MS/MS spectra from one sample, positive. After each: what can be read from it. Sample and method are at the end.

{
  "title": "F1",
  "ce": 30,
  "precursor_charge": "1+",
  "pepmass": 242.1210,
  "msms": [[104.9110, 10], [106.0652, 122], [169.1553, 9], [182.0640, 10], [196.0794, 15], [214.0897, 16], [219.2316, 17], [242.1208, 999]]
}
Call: Ion formula probably C12H20NO2S+. The call may need more than this one scan. Retention 13.0 min.
Assigned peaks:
m/z 242.1208 C12H20NO2S+ precursor
m/z 214.0897 C10H16NO2S+ loss of C2H4
m/z 196.0794 C10H14NOS+ loss of C2H6O
m/z 182.0640 C9H12NOS+ loss of C3H8O
m/z 106.0652 C7H8N+

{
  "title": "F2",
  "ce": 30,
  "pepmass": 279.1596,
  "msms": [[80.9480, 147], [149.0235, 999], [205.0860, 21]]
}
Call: Likely formula C16H22O4 ([M+H]+, ion C16H23O4+). Class: Benzene and substituted derivatives. Retention 13.0 min.
Assigned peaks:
m/z 149.0235 C8H5O3+
Structure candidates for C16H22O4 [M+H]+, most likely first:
Dibutyl phthalate, CCCCOC(=O)c1ccccc1C(=O)OCCCC (44%)
not listed (56%)

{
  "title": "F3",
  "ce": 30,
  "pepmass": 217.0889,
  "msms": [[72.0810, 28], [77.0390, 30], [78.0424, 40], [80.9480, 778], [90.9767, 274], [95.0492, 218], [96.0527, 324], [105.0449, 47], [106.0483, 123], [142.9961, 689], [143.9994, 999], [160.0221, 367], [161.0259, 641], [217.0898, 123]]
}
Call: Mass differences fit C4H8 to 161.0259. By mass alone: 95.0492 C6H7O+. Retention 13.0 min.

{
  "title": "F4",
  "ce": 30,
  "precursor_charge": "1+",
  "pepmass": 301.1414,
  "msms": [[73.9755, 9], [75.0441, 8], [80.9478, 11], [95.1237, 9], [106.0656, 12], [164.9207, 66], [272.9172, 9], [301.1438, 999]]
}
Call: By mass alone: 106.0656 C7H8N+, 75.0441 C3H7O2+. Retention 13.0 min.

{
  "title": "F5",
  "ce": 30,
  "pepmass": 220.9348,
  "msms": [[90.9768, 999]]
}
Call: Likely inorganic or metal-containing ion. Retention 13.0 min.

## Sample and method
Organism: Arabidopsis thaliana
Mass spectrometer: Thermo Q Exactive HF hybrid Orbitrap
Material: plant tissue
Method: lipidomics, CSH C18, positive mode
Project: Arabidopsis Nit1 knockout metabolomics
